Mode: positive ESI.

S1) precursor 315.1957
315.192 8
313.332 5
295.225 6
270.190 7
268.264 5
227.141 5
214.133 9
213.126 16
209.135 7
202.107 5
199.114 13 C14H15O+
188.116 20
187.113 100 C13H15O+
171.085 22
147.083 10
145.066 14 C10H9O+
143.088 6
107.092 5
Call: Tentatively CC(C)c1ccc2c(c1)C(=O)CC1C(C)(C(=O)O)CCCC21C or a related isomer (C20H26O3, [M+H]+). A better scan would help confirm this. Confidence 0.59. Elutes at 5.8 min.
Structure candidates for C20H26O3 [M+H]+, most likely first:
  CC(C)c1ccc2c(c1)C(=O)CC1C(C)(C(=O)O)CCCC21C 0.38
  none of these 0.62

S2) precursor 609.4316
410.285 10
409.281 30
395.264 7 C15H35N6O6+
325.232 24
324.227 100
323.236 3
310.209 15 C11H28N5O5+
296.236 4 C16H30N3O2+
240.095 4
227.178 4
215.178 6 C11H23N2O2+
212.149 11
211.145 86 C11H19N2O2+
202.161 4
201.159 18
197.131 14
184.150 9
183.153 46
Call: Likely formula C31H56N6O6 ([M+H]+, ion C31H57N6O6+). Confidence 0.81. Elutes at 5.9 min.
Structure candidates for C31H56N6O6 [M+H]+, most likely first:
  CCC(C)C(NC(=O)C1CCCN1)C(=O)NC(CC(C)C)C(=O)NC(C)(C)C(=O)N1CCCC1C(=O)NC(CO)C(C)C 0.12
  none of these 0.88

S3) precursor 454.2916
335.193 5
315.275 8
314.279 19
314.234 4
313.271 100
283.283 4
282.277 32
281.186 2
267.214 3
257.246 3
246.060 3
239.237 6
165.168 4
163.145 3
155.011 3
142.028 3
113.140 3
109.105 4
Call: The ion is C21H45NO7P+. A better scan would help confirm this. Elutes at 6.0 min.

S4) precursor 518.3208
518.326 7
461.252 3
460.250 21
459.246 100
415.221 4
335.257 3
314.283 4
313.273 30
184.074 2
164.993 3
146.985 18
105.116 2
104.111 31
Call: The ion is C24H50NNaO7P+. A better scan would help confirm this. Elutes at 6.0 min.

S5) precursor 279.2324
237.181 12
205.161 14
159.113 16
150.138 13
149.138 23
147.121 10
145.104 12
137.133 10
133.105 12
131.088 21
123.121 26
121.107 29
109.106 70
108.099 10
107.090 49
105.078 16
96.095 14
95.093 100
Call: Ion formula probably C18H31O2+. Much of the strong signal is not assigned to this ion. Elutes at 6.0 min.

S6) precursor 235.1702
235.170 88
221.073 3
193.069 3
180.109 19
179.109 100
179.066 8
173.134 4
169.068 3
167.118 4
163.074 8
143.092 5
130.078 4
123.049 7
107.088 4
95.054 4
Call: The ion is C15H23O2+. A better scan would help confirm this. Much of the strong signal is not assigned to this ion. Elutes at 6.1 min.

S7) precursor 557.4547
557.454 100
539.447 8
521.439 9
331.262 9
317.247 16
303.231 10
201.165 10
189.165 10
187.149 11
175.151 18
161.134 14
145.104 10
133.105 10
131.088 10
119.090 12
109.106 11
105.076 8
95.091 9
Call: Mass differences fit H2O to 539.447, 2 H2O to 521.439. Small ions: 161.134 C12H17+. Elutes at 6.1 min.

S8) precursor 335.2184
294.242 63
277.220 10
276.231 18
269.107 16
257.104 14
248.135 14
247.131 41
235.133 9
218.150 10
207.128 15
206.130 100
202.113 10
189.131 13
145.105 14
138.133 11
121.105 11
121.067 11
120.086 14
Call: Ion formula probably C18H32NaO4+. A better scan would help confirm this. Much of the strong signal is not assigned to this ion. Elutes at 6.1 min.

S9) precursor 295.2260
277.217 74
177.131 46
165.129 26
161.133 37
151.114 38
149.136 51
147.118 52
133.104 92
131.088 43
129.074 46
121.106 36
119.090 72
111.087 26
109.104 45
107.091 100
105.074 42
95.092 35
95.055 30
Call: The ion is C18H31O3+. A better scan would help confirm this. Much of the strong signal is not assigned to this ion. Elutes at 6.1 min.

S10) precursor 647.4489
336.221 4
335.218 21
317.210 4
247.131 10 C13H20NaO3+
208.103 10
207.100 100 C10H16NaO3+
195.101 4
175.111 3
Call: Ion formula probably C36H64NaO8+. Confidence 0.59. Elutes at 6.2 min.

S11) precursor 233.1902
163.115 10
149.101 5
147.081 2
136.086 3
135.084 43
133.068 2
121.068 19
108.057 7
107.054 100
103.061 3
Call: Ion formula probably C16H25O+. A better scan would help confirm this. Much of the strong signal is not assigned to this ion. Elutes at 6.3 min.

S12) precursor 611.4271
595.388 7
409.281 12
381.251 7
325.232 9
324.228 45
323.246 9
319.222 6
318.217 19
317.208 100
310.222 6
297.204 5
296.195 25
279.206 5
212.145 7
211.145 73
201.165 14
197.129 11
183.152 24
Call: Ion formula probably C36H60NaO6+. This ion alone may not settle the call. Elutes at 6.3 min.

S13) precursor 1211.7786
1211.779 100 C59H104N12NaO13+ precursor
932.377 1
807.464 1
772.429 1
723.409 1
455.244 3
381.249 1
370.199 2
368.157 1
353.214 1
343.221 1
341.188 1
321.237 1 C11H29N8O3+
276.131 1
257.130 1
242.151 1 C11H20N3O3+
211.143 1
120.085 1
Call: Ion formula probably C59H104N12NaO13+. This ion alone may not settle the call. Confidence 0.62. Elutes at 6.4 min.

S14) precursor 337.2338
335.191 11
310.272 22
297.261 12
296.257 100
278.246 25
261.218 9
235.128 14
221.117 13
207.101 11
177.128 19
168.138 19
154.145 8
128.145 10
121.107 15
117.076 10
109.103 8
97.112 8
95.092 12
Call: Ion formula probably C18H34NaO4+. A better scan would help confirm this. Much of the strong signal is not assigned to this ion. Elutes at 6.4 min.

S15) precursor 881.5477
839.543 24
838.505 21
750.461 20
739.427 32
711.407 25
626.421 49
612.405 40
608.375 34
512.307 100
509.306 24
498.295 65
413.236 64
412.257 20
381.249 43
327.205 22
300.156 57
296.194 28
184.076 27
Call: Mass differences fit C2H2O to 839.543. Elutes at 6.5 min.

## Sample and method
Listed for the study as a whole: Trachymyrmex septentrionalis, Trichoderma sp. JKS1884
Acquired on: maXis
Sample metadata: treatment: Trichoderma sp. JKS1884; extract: dichloromethane:methanol 2:1; time: day 2; material: fungus garden
Data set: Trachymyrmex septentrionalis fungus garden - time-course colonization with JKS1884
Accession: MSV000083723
